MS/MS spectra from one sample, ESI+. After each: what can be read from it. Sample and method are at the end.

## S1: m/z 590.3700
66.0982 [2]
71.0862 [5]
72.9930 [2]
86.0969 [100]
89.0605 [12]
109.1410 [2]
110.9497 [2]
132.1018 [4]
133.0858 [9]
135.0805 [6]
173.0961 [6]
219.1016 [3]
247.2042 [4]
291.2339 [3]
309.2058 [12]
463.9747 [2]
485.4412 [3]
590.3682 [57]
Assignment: Candidate ion formulas, none certain: C33H52NO8+, score 0.54. Under C33H52NO8+: fragment formulas: 309.2058 C18H29O4+, 173.0961 C12H13O+, 135.0805 C9H11O+, 132.1018 C6H14NO2+, 86.0969 C5H12N+, 71.0862 C5H11+. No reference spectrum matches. Elutes at 404 s.

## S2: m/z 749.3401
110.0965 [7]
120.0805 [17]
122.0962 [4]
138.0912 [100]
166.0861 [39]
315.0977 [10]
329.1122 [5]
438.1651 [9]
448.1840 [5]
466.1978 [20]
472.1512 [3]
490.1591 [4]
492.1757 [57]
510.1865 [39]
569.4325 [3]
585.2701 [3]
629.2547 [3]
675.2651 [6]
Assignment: By mass alone: 120.0805 C8H10N+, 110.0965 C7H12N+. Often a marker: 120.0805 (phenylalanine immonium); isomers are possible. No confident formula. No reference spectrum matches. Elutes at 407 s.

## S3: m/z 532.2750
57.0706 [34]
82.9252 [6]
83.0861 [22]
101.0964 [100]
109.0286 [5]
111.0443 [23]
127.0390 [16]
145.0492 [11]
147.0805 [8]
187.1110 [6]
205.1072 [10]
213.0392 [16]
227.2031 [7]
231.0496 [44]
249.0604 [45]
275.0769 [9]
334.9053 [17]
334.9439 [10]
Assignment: C25H42NO11+; most likely C25H38O11 as [M+NH4]+. No structure assigned. This scan alone may not settle the call. Estimated probability 0.80. Elutes at 409 s.
Fragment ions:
57.0706 = C4H9+
83.0861 = C6H11+
101.0964 = C6H13O+
109.0286 = C6H5O2+
111.0443 = C6H7O2+
127.0390 = C6H7O3+
145.0492 = C6H9O4+
147.0805 = C10H11O+
187.1110 = C13H15O+
205.1072 = C9H17O5+
213.0392 = C9H9O6+
231.0496 = C9H11O7+
249.0604 = C9H13O8+
275.0769 = C11H15O8+
Possible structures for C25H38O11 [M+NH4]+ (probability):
CC=C1C(OC2OC(CO)C(O)C(O)C2O)OC=C(C(=O)OC)C1CC(=O)OCCC1CCCCC1 (13%)
not listed (87%)

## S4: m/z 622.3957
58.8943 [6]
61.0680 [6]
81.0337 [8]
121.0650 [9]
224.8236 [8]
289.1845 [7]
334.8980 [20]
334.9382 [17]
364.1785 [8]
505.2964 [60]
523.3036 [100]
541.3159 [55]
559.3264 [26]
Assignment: By mass alone: 121.0650 C8H9O+, 81.0337 C5H5O+. No confident formula. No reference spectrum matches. Elutes at 410 s.

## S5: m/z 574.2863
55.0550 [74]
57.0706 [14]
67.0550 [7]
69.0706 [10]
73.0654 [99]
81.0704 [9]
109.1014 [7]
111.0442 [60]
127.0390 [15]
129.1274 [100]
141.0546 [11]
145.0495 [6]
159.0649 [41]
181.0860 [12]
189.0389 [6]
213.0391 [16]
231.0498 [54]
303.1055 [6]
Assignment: C27H44NO12+; most likely C27H40O12 as [M+NH4]+. No structure assigned. Estimated probability 0.75. Elutes at 418 s.
Fragment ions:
55.0550 = C4H7+
57.0706 = C4H9+
67.0550 = C5H7+
69.0706 = C5H9+
73.0654 = C4H9O+
81.0704 = C6H9+
109.1014 = C8H13+
111.0442 = C6H7O2+
127.0390 = C6H7O3+
129.1274 = C8H17O+
141.0546 = C7H9O3+
145.0495 = C6H9O4+
159.0649 = C7H11O4+
181.0860 = C10H13O3+
189.0389 = C7H9O6+
213.0391 = C9H9O6+
231.0498 = C9H11O7+

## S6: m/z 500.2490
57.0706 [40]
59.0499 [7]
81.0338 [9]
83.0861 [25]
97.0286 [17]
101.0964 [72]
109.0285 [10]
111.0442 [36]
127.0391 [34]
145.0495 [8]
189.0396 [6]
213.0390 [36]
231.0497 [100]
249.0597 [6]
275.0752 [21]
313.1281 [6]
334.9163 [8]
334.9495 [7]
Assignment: C24H38NO10+; most likely C24H34O10 as [M+NH4]+. No structure assigned. Estimated probability 0.89. Elutes at 429 s.
Fragment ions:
57.0706 = C4H9+
59.0499 = C3H7O+
81.0338 = C5H5O+
83.0861 = C6H11+
97.0286 = C5H5O2+
101.0964 = C6H13O+
109.0285 = C6H5O2+
111.0442 = C6H7O2+
127.0391 = C6H7O3+
145.0495 = C6H9O4+
189.0396 = C7H9O6+
213.0390 = C9H9O6+
231.0497 = C9H11O7+
249.0597 = C9H13O8+
275.0752 = C11H15O8+
313.1281 = C15H21O7+

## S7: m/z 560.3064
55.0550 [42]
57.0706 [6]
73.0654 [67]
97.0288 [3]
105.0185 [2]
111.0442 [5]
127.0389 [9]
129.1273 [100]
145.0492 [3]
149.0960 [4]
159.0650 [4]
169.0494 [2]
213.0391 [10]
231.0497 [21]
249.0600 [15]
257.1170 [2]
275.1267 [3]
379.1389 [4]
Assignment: Candidate ion formulas, none certain: C27H46NO11+, score 0.77. Top candidate: [M+NH4]+ of C27H42O11. Under C27H46NO11+: assigned ions: 249.0600 C9H13O8+, 231.0497 C9H11O7+, 213.0391 C9H9O6+, 159.0650 C7H11O4+, 129.1273 C8H17O+, 127.0389 C6H7O3+, 111.0442 C6H7O2+, 73.0654 C4H9O+, 57.0706 C4H9+, 55.0550 C4H7+. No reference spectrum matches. Elutes at 444 s.

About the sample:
Organism: Anethum foeniculum
Mass spectrometer: Orbitrap Fusion
Sample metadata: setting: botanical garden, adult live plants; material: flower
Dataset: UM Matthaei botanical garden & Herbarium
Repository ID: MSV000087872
